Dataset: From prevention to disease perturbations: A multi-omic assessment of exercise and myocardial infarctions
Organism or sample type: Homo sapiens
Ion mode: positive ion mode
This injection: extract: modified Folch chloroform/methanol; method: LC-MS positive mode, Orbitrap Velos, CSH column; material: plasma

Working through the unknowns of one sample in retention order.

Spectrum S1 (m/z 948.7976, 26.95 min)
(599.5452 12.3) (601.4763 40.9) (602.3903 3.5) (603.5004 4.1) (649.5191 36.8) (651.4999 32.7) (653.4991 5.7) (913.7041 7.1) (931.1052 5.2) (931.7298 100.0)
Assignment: Best ion formula, uncertain: C61H106NO6+. Much of the strong signal is not assigned to this ion.

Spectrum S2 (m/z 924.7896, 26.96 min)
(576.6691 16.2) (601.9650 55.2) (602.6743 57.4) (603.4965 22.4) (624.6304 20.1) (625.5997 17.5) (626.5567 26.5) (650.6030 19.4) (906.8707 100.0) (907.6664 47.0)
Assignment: Best ion formula, uncertain: C59H104NO6+. What was isolated is the M+2 isotope of that ion.

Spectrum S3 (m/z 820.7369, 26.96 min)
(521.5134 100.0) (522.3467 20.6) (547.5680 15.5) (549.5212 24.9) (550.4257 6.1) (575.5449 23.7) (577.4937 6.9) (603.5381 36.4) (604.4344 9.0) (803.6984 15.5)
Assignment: Best ion formula, uncertain: C51H98NO6+.

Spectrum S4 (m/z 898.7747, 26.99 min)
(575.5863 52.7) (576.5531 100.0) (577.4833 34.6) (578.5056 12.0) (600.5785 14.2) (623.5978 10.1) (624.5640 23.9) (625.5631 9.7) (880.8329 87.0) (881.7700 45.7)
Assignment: Best ion formula, uncertain: C57H102NO6+. What was isolated is the M+2 isotope of that ion.

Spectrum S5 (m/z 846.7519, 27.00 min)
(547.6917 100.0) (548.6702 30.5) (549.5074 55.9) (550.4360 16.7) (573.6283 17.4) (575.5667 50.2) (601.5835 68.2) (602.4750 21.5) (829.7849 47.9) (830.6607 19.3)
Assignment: Best ion formula, uncertain: C53H100NO6+. This scan alone may not settle the call.

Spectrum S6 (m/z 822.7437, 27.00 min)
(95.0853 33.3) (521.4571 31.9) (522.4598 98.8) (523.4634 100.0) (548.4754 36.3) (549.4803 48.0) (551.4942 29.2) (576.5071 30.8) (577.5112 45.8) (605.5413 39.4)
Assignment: Ion formula C51H98NO6+; adduct and structure open. What was isolated is the M+2 isotope of that ion.

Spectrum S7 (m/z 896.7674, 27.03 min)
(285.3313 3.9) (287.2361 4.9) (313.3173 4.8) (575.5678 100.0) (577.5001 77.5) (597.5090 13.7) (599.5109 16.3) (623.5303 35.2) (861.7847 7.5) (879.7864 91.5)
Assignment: Ion formula C57H102NO6+; adduct and structure open.

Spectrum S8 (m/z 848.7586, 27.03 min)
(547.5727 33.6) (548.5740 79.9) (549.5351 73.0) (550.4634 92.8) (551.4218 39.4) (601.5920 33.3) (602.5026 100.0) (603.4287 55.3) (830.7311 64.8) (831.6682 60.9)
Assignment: Ion formula C53H100NO6+; adduct and structure open. What was isolated is the M+2 isotope of that ion.

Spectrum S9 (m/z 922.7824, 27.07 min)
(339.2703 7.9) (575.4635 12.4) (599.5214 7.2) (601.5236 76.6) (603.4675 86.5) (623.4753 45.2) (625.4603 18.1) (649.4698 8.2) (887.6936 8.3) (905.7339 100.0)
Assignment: Ion formula C59H104NO6+; adduct and structure open.

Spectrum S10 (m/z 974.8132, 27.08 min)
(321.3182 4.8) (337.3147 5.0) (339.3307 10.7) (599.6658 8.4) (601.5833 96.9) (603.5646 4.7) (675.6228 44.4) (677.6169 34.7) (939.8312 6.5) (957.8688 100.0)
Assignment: Best ion formula, uncertain: C63H108NO6+.

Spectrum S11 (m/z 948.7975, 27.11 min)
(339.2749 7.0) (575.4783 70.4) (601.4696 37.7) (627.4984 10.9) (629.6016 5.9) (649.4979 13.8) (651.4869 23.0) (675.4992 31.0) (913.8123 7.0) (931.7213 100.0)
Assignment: Best ion formula, uncertain: C61H106NO6+. Much of the strong signal is not assigned to this ion.

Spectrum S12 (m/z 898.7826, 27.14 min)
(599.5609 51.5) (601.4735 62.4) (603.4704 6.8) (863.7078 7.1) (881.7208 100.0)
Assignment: Best ion formula, uncertain: C57H104NO6+.

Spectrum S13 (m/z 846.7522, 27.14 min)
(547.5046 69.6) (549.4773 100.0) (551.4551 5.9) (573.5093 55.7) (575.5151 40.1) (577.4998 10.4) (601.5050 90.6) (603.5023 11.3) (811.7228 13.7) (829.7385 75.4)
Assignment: Ion formula C53H100NO6+; adduct and structure open. Likely class: Glycerolipids. This scan alone may not settle the call.

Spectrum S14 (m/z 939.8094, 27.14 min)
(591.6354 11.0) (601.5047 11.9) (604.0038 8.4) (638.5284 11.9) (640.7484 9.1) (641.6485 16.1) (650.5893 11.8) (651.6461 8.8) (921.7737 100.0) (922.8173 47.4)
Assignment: Best ion formula, uncertain: C59H107N2O6+. Another ion of the same compound would help confirm this.

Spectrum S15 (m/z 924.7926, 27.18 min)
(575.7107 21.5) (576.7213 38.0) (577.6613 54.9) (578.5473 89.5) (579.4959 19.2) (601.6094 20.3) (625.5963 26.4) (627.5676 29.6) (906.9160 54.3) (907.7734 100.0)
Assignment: Best ion formula, uncertain: C59H104NO6+. What was isolated is the M+2 isotope of that ion.

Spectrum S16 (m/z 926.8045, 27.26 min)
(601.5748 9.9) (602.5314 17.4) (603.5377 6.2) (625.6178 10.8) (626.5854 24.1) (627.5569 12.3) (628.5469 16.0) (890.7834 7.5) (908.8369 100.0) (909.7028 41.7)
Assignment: Best ion formula, uncertain: C59H106NO6+. What was isolated is the M+2 isotope of that ion.

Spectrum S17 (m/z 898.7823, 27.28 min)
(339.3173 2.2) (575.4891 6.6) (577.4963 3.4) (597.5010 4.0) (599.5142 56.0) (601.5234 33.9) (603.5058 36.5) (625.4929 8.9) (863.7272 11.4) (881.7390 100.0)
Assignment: Ion formula C57H104NO6+; adduct and structure open. This scan alone may not settle the call.

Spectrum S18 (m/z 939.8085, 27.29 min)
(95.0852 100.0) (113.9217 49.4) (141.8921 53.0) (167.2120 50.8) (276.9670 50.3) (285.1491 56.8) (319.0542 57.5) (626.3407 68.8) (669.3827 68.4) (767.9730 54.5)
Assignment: Ion formula C59H107N2O6+; adduct and structure open. Another ion of the same compound would help confirm this.

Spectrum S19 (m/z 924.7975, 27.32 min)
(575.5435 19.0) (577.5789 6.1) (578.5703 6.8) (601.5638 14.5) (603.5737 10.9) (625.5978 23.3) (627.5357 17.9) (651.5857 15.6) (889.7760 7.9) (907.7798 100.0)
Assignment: Ion formula C59H106NO6+; adduct and structure open.

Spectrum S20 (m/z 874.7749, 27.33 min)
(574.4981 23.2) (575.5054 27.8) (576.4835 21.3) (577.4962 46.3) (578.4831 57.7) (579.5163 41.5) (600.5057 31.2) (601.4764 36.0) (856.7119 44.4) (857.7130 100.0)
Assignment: Ion formula C55H102NO6+; adduct and structure open. What was isolated is the M+2 isotope of that ion.

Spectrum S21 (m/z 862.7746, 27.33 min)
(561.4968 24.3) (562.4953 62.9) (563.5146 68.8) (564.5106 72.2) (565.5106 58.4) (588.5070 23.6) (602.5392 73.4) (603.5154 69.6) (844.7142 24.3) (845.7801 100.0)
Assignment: Best ion formula, uncertain: C54H102NO6+. What was isolated is the M+2 isotope of that ion.

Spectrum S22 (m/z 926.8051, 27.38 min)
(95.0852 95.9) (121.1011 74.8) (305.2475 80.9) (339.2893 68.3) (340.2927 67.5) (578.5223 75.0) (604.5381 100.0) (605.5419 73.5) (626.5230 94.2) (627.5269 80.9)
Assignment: Ion formula C59H106NO6+; adduct and structure open. Likely class: Glycerolipids. What was isolated is the M+2 isotope of that ion.

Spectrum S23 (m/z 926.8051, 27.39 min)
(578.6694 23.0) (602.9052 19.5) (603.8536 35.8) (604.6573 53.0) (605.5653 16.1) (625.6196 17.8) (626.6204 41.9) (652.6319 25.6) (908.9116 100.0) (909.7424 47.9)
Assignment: Best ion formula, uncertain: C59H106NO6+. What was isolated is the M+2 isotope of that ion.

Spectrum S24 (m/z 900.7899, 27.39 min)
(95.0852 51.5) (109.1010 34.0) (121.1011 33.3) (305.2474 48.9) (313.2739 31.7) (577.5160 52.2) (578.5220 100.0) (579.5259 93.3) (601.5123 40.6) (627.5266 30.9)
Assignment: Ion formula C57H104NO6+; adduct and structure open. Likely class: Glycerolipids. What was isolated is the M+2 isotope of that ion.

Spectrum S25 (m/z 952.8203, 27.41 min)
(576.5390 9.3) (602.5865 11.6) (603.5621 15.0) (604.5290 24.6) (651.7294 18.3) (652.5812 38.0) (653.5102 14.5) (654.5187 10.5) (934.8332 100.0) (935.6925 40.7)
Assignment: Ion formula C61H108NO6+; adduct and structure open. What was isolated is the M+2 isotope of that ion.

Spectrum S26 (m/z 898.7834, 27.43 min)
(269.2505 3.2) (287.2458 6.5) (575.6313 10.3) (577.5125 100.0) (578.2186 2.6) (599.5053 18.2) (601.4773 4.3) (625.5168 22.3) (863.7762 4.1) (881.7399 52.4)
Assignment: Ion formula C57H104NO6+; adduct and structure open.

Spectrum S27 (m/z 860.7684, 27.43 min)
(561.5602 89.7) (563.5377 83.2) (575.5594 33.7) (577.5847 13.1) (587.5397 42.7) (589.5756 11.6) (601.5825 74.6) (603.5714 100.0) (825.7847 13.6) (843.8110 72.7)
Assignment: Best ion formula, uncertain: C54H102NO6+.

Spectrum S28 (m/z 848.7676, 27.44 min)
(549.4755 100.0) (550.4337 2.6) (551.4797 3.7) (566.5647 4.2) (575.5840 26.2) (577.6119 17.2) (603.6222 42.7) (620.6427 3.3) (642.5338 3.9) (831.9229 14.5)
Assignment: Best ion formula, uncertain: C53H102NO6+.

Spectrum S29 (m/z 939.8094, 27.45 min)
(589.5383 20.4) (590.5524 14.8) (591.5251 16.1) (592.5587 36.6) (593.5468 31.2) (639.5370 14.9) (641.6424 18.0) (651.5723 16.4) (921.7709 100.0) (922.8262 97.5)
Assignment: Best ion formula, uncertain: C59H107N2O6+. Another ion of the same compound would help confirm this.

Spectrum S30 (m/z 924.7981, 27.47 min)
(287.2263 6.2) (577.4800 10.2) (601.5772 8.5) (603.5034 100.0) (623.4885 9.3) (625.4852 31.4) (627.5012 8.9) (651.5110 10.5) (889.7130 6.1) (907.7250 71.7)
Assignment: Best ion formula, uncertain: C59H106NO6+.

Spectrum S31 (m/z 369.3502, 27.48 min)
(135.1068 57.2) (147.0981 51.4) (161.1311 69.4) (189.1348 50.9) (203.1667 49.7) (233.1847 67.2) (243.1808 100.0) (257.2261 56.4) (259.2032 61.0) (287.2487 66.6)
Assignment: Best ion formula, uncertain: C27H45+. This scan alone may not settle the call. Much of the strong signal is not assigned to this ion.

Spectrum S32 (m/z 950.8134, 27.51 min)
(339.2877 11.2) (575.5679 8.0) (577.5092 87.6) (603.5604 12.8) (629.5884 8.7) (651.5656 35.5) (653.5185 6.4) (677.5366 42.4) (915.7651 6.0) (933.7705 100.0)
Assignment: Ion formula C61H108NO6+; adduct and structure open.

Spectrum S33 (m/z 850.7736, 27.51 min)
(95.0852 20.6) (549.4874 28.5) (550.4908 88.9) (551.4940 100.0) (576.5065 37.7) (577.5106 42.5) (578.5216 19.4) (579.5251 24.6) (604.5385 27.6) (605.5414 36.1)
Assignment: Ion formula C53H102NO6+; adduct and structure open. What was isolated is the M+2 isotope of that ion.

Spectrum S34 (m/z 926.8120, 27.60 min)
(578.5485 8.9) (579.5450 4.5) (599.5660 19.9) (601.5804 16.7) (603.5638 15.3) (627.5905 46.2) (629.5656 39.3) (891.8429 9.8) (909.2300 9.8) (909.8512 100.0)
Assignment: Ion formula C59H108NO6+; adduct and structure open. This scan alone may not settle the call.
